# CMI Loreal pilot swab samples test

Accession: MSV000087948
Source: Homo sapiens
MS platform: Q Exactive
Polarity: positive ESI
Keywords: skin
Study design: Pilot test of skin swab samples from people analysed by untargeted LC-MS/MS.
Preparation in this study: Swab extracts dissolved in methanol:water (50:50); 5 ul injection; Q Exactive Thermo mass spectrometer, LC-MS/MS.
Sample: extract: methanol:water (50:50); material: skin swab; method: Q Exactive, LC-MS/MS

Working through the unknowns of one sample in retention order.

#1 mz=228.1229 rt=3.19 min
(150.0631, 103) (149.0598, 999) [C9H9O2+ loss of C2H9NO2] (106.0369, 21) (105.0335, 259) [C7H5O+ benzoyl]
Identity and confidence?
[M+NH4]+ of C11H14O4, probably 2-(2-Hydroxyethoxy)ethyl benzoate, O=C(OCCOCCO)c1ccccc1.
Ranked candidates for C11H14O4 [M+NH4]+: 2-(2-Hydroxyethoxy)ethyl benzoate, O=C(OCCOCCO)c1ccccc1: 82%; none of these: 18%

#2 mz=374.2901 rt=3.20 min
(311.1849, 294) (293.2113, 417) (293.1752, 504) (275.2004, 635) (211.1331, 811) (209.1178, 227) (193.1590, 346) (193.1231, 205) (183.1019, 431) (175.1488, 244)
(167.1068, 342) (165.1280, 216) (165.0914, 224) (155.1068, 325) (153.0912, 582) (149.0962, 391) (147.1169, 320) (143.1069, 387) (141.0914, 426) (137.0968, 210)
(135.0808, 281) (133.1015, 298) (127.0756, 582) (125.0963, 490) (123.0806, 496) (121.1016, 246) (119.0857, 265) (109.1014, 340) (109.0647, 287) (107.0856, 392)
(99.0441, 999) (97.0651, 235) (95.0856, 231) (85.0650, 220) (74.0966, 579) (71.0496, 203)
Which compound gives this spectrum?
Formula candidates: C20H40NO5+ (88% of fragment height). If C20H40NO5+: peaks explained: 293.2113 C18H29O3+, 275.2004 C18H27O2+, 193.1590 C13H21O+, 193.1231 C12H17O2+, 183.1019 C10H15O3+, 175.1488 C13H19+, 167.1068 C10H15O2+, 165.1280 C11H17O+, 165.0914 C10H13O2+, 155.1068 C9H15O2+, 153.0912 C9H13O2+, 149.0962 C10H13O+, 147.1169 C11H15+, 143.1069 C8H15O2+, 141.0914 C8H13O2+, 137.0968 C9H13O+, 135.0808 C9H11O+, 133.1015 C10H13+, 127.0756 C7H11O2+, 125.0963 C8H13O+, 123.0806 C8H11O+, 121.1016 C9H13+, 119.0857 C9H11+, 109.1014 C8H13+, 109.0647 C7H9O+, 107.0856 C8H11+, 99.0441 C5H7O2+, 97.0651 C6H9O+, 95.0856 C7H11+, 85.0650 C5H9O+, 71.0496 C4H7O+.

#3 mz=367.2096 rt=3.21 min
(367.2090, 877) [C18H32NaO6+ precursor] (349.2000, 81) (331.1901, 35) (310.1711, 30) (309.1672, 214) [C15H26NaO5+ loss of C3H6O] (293.1364, 77) [C14H22NaO5+ loss of C4H10O] (291.1571, 91) [C15H24NaO4+ loss of C3H8O2] (265.1411, 36) (252.1287, 170) (251.1253, 999) [C12H20NaO4+]
(249.1474, 31) (233.1147, 41) [C12H18NaO3+] (205.1225, 27) (189.1279, 31) (183.1018, 36) (167.0682, 45) [C7H12NaO3+] (165.0910, 46) [C10H13O2+] (149.0959, 32) (147.0807, 29) (145.1012, 27)
(141.0911, 35) (135.0806, 45) [C9H11O+] (127.0757, 60) [C7H11O2+] (125.0963, 32) (125.0599, 41) [C7H9O2+] (123.0806, 55) [C8H11O+] (109.0650, 69) [C7H9O+] (107.0855, 34) (99.0441, 96) [C5H7O2+] (95.0855, 42) [C7H11+]
(95.0491, 27) (93.0699, 33) (85.0649, 31) (81.0700, 27) (74.0967, 28) (59.0495, 32)
Identity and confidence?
Likely formula C18H32O6 ([M+Na]+, ion C18H32NaO6+). This ion alone may not settle the call.

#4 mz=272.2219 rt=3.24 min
(255.1222, 114) (237.1482, 93) (237.1119, 145) (233.0782, 81) (209.1539, 226) [C13H21O2+ loss of C2H9NO] (205.0813, 513) (195.1019, 82) (191.1433, 84) [C13H19O+ loss of C2H11NO2] (183.1018, 137) (179.1068, 107)
(173.1325, 82) [C13H17+ loss of C2H13NO3] (169.0860, 188) (164.0788, 136) (163.0753, 999) (153.0909, 220) (149.0963, 133) [C10H13O+] (141.0911, 378) [C8H13O2+] (133.1015, 148) [C10H13+] (127.0755, 756) [C7H11O2+] (123.0807, 206) [C8H11O+]
(121.1012, 82) [C9H13+] (119.0857, 153) [C9H11+] (111.0441, 82) [C6H7O2+] (109.1013, 135) [C8H13+] (109.0648, 119) [C7H9O+] (107.0855, 108) [C8H11+] (105.0335, 442) [C7H5O+] (99.0804, 93) [C6H11O+] (99.0440, 503) [C5H7O2+] (95.0855, 151) [C7H11+]
(95.0491, 86) [C6H7O+] (93.0698, 121) [C7H9+] (85.0649, 83) [C5H9O+] (83.0492, 163) [C5H7O+] (81.0700, 127) [C6H9+] (74.0966, 116)
What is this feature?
Best ion formula, uncertain: C15H30NO3+.

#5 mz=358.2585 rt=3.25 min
(325.2010, 174) (325.1635, 245) (307.1901, 270) (295.1906, 435) [C17H27O4+ loss of C2H9NO] (277.1791, 187) [C17H25O3+ loss of C2H11NO2] (223.1330, 167) (209.1181, 216) (195.1024, 197) [C11H15O3+] (183.1019, 260) [C10H15O3+] (179.1072, 164) [C11H15O2+]
(167.1431, 999) [C11H19O+] (165.0913, 224) [C10H13O2+] (163.0752, 293) [C10H11O2+] (153.0912, 278) [C9H13O2+] (149.1325, 324) [C11H17+] (149.0966, 181) [C10H13O+] (143.1071, 171) [C8H15O2+] (141.0914, 256) [C8H13O2+] (139.0760, 182) [C8H11O2+] (135.0806, 214) [C9H11O+]
(127.0755, 223) [C7H11O2+] (125.0963, 377) [C8H13O+] (125.0600, 245) [C7H9O2+] (123.0806, 241) [C8H11O+] (119.0856, 196) [C9H11+] (111.0806, 228) [C7H11O+] (109.1015, 184) [C8H13+] (109.0649, 283) [C7H9O+] (107.0856, 412) [C8H11+] (99.0441, 719) [C5H7O2+]
(97.0648, 216) [C6H9O+] (95.0855, 337) [C7H11+] (95.0491, 308) [C6H7O+] (81.0701, 253) [C6H9+] (74.0966, 324) (59.0496, 223) [C3H7O+]
Annotation?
Best ion formula, uncertain: C19H36NO5+.

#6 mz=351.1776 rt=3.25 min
(351.1779, 441) [C17H28NaO6+ precursor] (294.1395, 44) (293.1359, 251) [C14H22NaO5+ loss of C3H6O] (277.1047, 89) [C13H18NaO5+ loss of C4H10O] (236.0973, 122) (235.0940, 999) [C11H16NaO4+] (217.0813, 24) (173.1172, 30) (155.1065, 22) (127.0755, 23)
(125.0963, 37) (123.0419, 22) (109.1013, 21) (109.0650, 57) [C7H9O+] (99.0441, 34)
What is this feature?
Likely formula C17H28O6 ([M+Na]+, ion C17H28NaO6+).

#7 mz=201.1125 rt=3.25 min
(142.0946, 39) (141.0913, 436) [C8H13O2+ loss of C2H4O2] (137.1326, 27) (131.9746, 31) (128.1435, 39) (123.0806, 180) [C8H11O+ loss of C2H6O3] (114.0996, 79) (113.0962, 999) [C7H13O+ loss of C3H4O3] (105.0699, 39) (99.0804, 44) [C6H11O+]
(99.0441, 55) [C5H7O2+] (96.0888, 25) (95.0855, 280) [C7H11+] (85.0285, 83) [C4H5O2+] (81.0700, 138) [C6H9+] (67.0545, 25) (57.0339, 69) [C3H5O+]
What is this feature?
Likely formula C10H16O4 ([M+H]+, ion C10H17O4+).

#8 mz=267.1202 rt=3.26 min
(267.1203, 999) [C12H20NaO5+ precursor] (249.1487, 297) (245.0470, 246) (233.1535, 111) (231.1382, 248) (209.1171, 250) [C12H17O3+ loss of H3NaO2] (191.1072, 225) [C12H15O2+ loss of H5NaO3] (189.1279, 116) (183.1018, 179) [C10H15O3+ loss of C2H5NaO2] (171.1168, 118)
(165.0910, 127) [C10H13O2+] (151.0755, 136) [C9H11O2+] (149.0964, 112) [C10H13O+] (147.1171, 109) [C11H15+] (145.1014, 110) [C11H13+] (137.0965, 164) [C9H13O+] (136.0621, 133) (133.1015, 125) [C10H13+] (131.0858, 123) [C10H11+] (125.0599, 107) [C7H9O2+]
(123.0805, 300) [C8H11O+] (121.1013, 213) [C9H13+] (121.0650, 126) [C8H9O+] (119.0859, 144) [C9H11+] (111.0806, 119) [C7H11O+] (109.0650, 208) [C7H9O+] (107.0856, 250) [C8H11+] (105.0700, 150) [C8H9+] (101.0597, 201) [C5H9O2+] (99.0441, 383) [C5H7O2+]
(97.0647, 114) [C6H9O+] (95.0856, 145) [C7H11+] (95.0492, 113) [C6H7O+] (93.0700, 175) [C7H9+] (81.0700, 163) [C6H9+] (71.0495, 114) [C4H7O+]
What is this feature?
Likely formula C12H20O5 ([M+Na]+, ion C12H20NaO5+). A better scan would help confirm this.

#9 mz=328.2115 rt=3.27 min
(295.1904, 339) (293.1749, 246) [C17H25O4+ loss of H2O + NH3] (277.1798, 273) (275.2004, 251) (213.1122, 317) [C11H17O4+] (189.1276, 404) (181.0861, 417) [C10H13O3+] (167.1431, 999) [C11H19O+] (155.1066, 465) [C9H15O2+] (153.0907, 300) [C9H13O2+]
(149.1326, 458) [C11H17+] (149.0962, 266) [C10H13O+] (143.1068, 333) [C8H15O2+] (135.0807, 323) [C9H11O+] (133.1015, 275) [C10H13+] (127.1119, 580) [C8H15O+] (127.0756, 341) [C7H11O2+] (125.0963, 757) [C8H13O+] (125.0598, 365) [C7H9O2+] (123.0806, 531) [C8H11O+]
(121.1012, 243) [C9H13+] (111.0806, 210) [C7H11O+] (109.1013, 369) [C8H13+] (109.0649, 359) [C7H9O+] (107.0856, 986) [C8H11+] (105.0699, 259) [C8H9+] (99.0440, 806) [C5H7O2+] (97.0649, 262) [C6H9O+] (95.0855, 900) [C7H11+] (95.0492, 290) [C6H7O+]
(93.0698, 439) [C7H9+] (85.0648, 288) [C5H9O+] (81.0700, 333) [C6H9+] (74.0967, 381) [C4H12N+] (71.0494, 559) [C4H7O+] (59.0496, 719) [C3H7O+]
What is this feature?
Best ion formula, uncertain: C17H30NO5+. This ion alone may not settle the call.

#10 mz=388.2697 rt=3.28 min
(325.2006, 460) [C18H29O5+ loss of C2H9NO] (309.2062, 679) [C18H29O4+ loss of C2H9NO2] (307.1902, 865) [C18H27O4+ loss of C2H11NO2] (291.1957, 518) [C18H27O3+ loss of C2H11NO3] (289.1797, 263) [C18H25O3+ loss of C2H13NO3] (273.1851, 242) [C18H25O2+] (227.1643, 312) [C13H23O3+] (223.1330, 241) (209.1540, 283) [C13H21O2+] (207.1384, 271) [C13H19O2+]
(205.1225, 265) [C13H17O2+] (183.1019, 720) [C10H15O3+] (167.0703, 378) [C9H11O3+] (165.0912, 366) [C10H13O2+] (153.0913, 274) [C9H13O2+] (151.1120, 283) [C10H15O+] (151.0755, 282) [C9H11O2+] (143.1067, 397) [C8H15O2+] (141.0913, 315) [C8H13O2+] (127.1120, 260) [C8H15O+]
(127.0755, 287) [C7H11O2+] (125.0964, 435) [C8H13O+] (123.0806, 479) [C8H11O+] (121.1014, 255) [C9H13+] (119.0856, 274) [C9H11+] (109.1015, 327) [C8H13+] (109.0649, 412) [C7H9O+] (107.0857, 327) [C8H11+] (99.0441, 999) [C5H7O2+] (97.0648, 297) [C6H9O+]
(93.0699, 275) [C7H9+] (85.0649, 244) [C5H9O+] (81.0700, 255) [C6H9+] (74.0966, 295) [C4H12N+] (71.0494, 257) [C4H7O+] (59.0496, 498) [C3H7O+]
Annotation?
Best ion formula, uncertain: C20H38NO6+. This ion alone may not settle the call.

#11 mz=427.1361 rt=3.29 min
(427.1362, 999) [C21H24NaO8+ precursor] (347.1854, 60) (247.1329, 39) [C15H19O3+] (232.0704, 58) [C11H13NaO4+•] (231.0581, 64) (230.0549, 314) [C11H11NaO4+•] (209.1173, 39) [C12H17O3+] (183.1018, 47) [C10H15O3+] (177.0912, 33) [C11H13O2+] (165.0913, 52) [C10H13O2+]
(153.0913, 59) [C9H13O2+] (151.0756, 39) [C9H11O2+] (149.0961, 55) [C10H13O+] (143.1068, 41) [C8H15O2+] (141.0912, 33) [C8H13O2+] (139.0758, 38) [C8H11O2+] (135.0807, 67) [C9H11O+] (133.1015, 34) [C10H13+] (127.0757, 51) [C7H11O2+] (125.0962, 55) [C8H13O+]
(125.0601, 41) [C7H9O2+] (123.0805, 103) [C8H11O+] (119.0858, 54) [C9H11+] (111.0805, 36) [C7H11O+] (109.1012, 34) [C8H13+] (109.0651, 80) [C7H9O+] (107.0856, 38) [C8H11+] (101.0596, 44) [C5H9O2+] (99.0441, 120) [C5H7O2+] (97.0649, 40) [C6H9O+]
(95.0855, 49) [C7H11+] (95.0492, 82) [C6H7O+] (93.0699, 32) [C7H9+] (85.0649, 49) [C5H9O+] (74.0967, 67) (71.0495, 32) [C4H7O+]
Identity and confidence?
Best ion formula, uncertain: C21H24NaO8+. A better scan would help confirm this.
Ranked candidates for C21H24O8 [M+Na]+: armaosigenin, COc1cc(C(O)C(CO)Oc2c(OC)cc(C=CC=O)cc2OC)ccc1O: 10%; none of these: 90%

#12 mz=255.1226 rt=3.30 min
(237.1484, 28) (209.1537, 66) (179.1069, 25) (179.0705, 62) [C10H11O3+ loss of C3H8O2] (170.0893, 40) (169.0860, 372) [C9H13O3+ loss of C4H6O2] (164.0787, 73) (163.0753, 604) [C10H11O2+ loss of C3H8O3] (151.1120, 29) (151.0755, 36)
(150.0631, 108) (149.0598, 999) [C9H9O2+] (141.0913, 119) [C8H13O2+] (133.1014, 24) (133.0861, 26) (123.0806, 57) [C8H11O+] (121.0286, 34) (111.0807, 28) (109.0648, 27) (107.0855, 24)
(106.0370, 54) (105.0336, 771) [C7H5O+] (99.0440, 63) [C5H7O2+] (97.0650, 22) (95.0855, 48) [C7H11+] (95.0492, 26) (81.0701, 24) (75.0443, 94) [C3H7O2+] (69.0338, 21) (59.0496, 39)
(57.0340, 106) [C3H5O+]
Which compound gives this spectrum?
[M+H]+ of C13H18O5; best candidate, uncertain: 2-[2-(2-hydroxyethoxy)ethoxy]ethyl benzoate, O=C(OCCOCCOCCO)c1ccccc1. Likely class: Benzene and substituted derivatives.
Ranked candidates for C13H18O5 [M+H]+: 2-[2-(2-hydroxyethoxy)ethoxy]ethyl benzoate, O=C(OCCOCCOCCO)c1ccccc1: 58%; none of these: 42%

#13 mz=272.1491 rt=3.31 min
(255.1590, 21) (255.1225, 70) [C13H19O5+ loss of NH3] (239.1641, 50) (237.1484, 84) (221.1537, 25) (209.1537, 65) (169.0859, 91) [C9H13O3+] (163.0753, 119) [C10H11O2+] (153.0910, 58) [C9H13O2+] (151.1117, 27)
(150.0631, 116) (149.0598, 999) [C9H9O2+] (141.0913, 58) [C8H13O2+] (139.0756, 25) (133.1015, 38) (127.0756, 167) [C7H11O2+] (125.0963, 29) (123.0807, 38) (111.0806, 20) (109.1013, 28)
(109.0649, 22) (107.0857, 26) (105.0336, 122) [C7H5O+] (99.0805, 28) (99.0441, 158) [C5H7O2+] (95.0855, 24) (93.0699, 25) (83.0492, 45) [C5H7O+] (81.0700, 28) (71.0495, 39)
Identity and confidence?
[M+NH4]+ of C13H18O5; best candidate, uncertain: 2-[2-(2-hydroxyethoxy)ethoxy]ethyl benzoate, O=C(OCCOCCOCCO)c1ccccc1. Likely class: Benzene and substituted derivatives.
Ranked candidates for C13H18O5 [M+NH4]+: 2-[2-(2-hydroxyethoxy)ethoxy]ethyl benzoate, O=C(OCCOCCOCCO)c1ccccc1: 56%; none of these: 44%

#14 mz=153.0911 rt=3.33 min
(153.0912, 999) [C9H13O2+ precursor] (137.0968, 26) (135.1169, 21) (135.0807, 101) [C9H11O+ loss of H2O] (131.9746, 41) (130.0171, 140) (125.0964, 31) [C8H13O+ loss of CO] (125.0599, 34) [C7H9O2+ loss of C2H4] (120.0328, 18) (119.0857, 25)
(113.9639, 139) (112.0840, 39) (112.0063, 26) (111.0806, 467) [C7H11O+ loss of C2H2O] (111.0442, 80) [C6H7O2+ loss of C3H6] (109.1013, 66) [C8H13+ loss of CO2] (109.0648, 66) [C7H9O+ loss of C2H4O] (108.0805, 18) (107.0856, 49) [C8H11+ loss of CH2O2] (107.0010, 35)
(102.0220, 87) (99.0443, 18) (96.0525, 22) (95.0855, 49) [C7H11+ loss of C2H2O2] (95.0492, 277) [C6H7O+ loss of C3H6O] (93.0699, 148) [C7H9+ loss of C2H4O2] (91.0543, 31) [C7H7+ loss of C2H6O2] (90.9477, 20) (85.0285, 22) [C4H5O2+ loss of C5H8] (83.0858, 20) [C6H11+ loss of C3H2O2]
(81.0700, 52) [C6H9+ loss of C3H4O2] (79.0544, 22) [C6H7+ loss of C3H6O2] (72.9373, 71) (69.0339, 19) [C4H5O+ loss of C5H8O] (67.0546, 68) [C5H7+ loss of C4H6O2] (55.0547, 23) [C4H7+ loss of C5H6O2]
What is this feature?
Likely formula C9H12O2 ([M+H]+, ion C9H13O2+).

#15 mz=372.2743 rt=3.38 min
(311.2216, 249) [C18H31O4+ loss of C2H7NO] (293.2112, 168) [C18H29O3+ loss of C2H9NO2] (292.1986, 244) (291.1953, 999) [C18H27O3+ loss of C2H11NO2] (274.1881, 243) (273.1848, 981) [C18H25O2+ loss of C2H13NO3] (255.1743, 172) [C18H23O+] (233.1534, 179) (215.1429, 407) (209.1174, 173)
(183.1019, 227) [C10H15O3+] (165.0909, 218) [C10H13O2+] (155.1067, 164) [C9H15O2+] (153.0909, 252) [C9H13O2+] (149.0962, 182) [C10H13O+] (147.1169, 592) [C11H15+] (145.1015, 166) [C11H13+] (141.0912, 234) [C8H13O2+] (137.0962, 212) [C9H13O+] (135.0806, 527) [C9H11O+]
(133.1014, 236) [C10H13+] (127.0756, 358) [C7H11O2+] (125.0964, 272) [C8H13O+] (123.0806, 259) [C8H11O+] (121.1015, 194) [C9H13+] (111.0806, 227) [C7H11O+] (109.1013, 164) [C8H13+] (109.0649, 290) [C7H9O+] (107.0857, 245) [C8H11+] (99.0440, 871) [C5H7O2+]
(97.0649, 164) [C6H9O+] (95.0855, 170) [C7H11+] (95.0491, 172) [C6H7O+] (83.0493, 175) [C5H7O+] (74.0967, 346) (59.0496, 165) [C3H7O+]
Best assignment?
Best ion formula, uncertain: C20H38NO5+. A better scan would help confirm this.

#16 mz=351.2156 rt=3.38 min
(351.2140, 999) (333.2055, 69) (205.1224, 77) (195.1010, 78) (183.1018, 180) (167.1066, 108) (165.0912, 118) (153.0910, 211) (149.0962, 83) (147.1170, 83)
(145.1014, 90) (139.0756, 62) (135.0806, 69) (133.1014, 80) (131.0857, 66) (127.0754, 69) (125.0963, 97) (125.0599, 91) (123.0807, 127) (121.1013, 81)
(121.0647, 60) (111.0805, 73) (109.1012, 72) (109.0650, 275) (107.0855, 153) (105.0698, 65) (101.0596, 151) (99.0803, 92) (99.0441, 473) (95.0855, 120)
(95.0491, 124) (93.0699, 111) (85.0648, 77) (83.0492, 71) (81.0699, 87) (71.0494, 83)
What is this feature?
Precursor loses H2O to 333.2055. Formula candidates: C20H31O5+ (100% of fragment height). If C20H31O5+: main product ions: 333.2055 C20H29O4+, 205.1224 C13H17O2+, 195.1010 C11H15O3+, 183.1018 C10H15O3+, 167.1066 C10H15O2+, 165.0912 C10H13O2+, 153.0910 C9H13O2+, 149.0962 C10H13O+, 147.1170 C11H15+, 145.1014 C11H13+, 139.0756 C8H11O2+, 135.0806 C9H11O+, 133.1014 C10H13+, 131.0857 C10H11+, 127.0754 C7H11O2+, 125.0963 C8H13O+, 125.0599 C7H9O2+, 123.0807 C8H11O+, 121.1013 C9H13+, 121.0647 C8H9O+, 111.0805 C7H11O+, 109.1012 C8H13+, 109.0650 C7H9O+, 107.0855 C8H11+, 105.0698 C8H9+, 101.0596 C5H9O2+, 99.0803 C6H11O+, 99.0441 C5H7O2+, 95.0855 C7H11+, 95.0491 C6H7O+, 93.0699 C7H9+, 85.0648 C5H9O+, 83.0492 C5H7O+, 81.0699 C6H9+, 71.0494 C4H7O+.
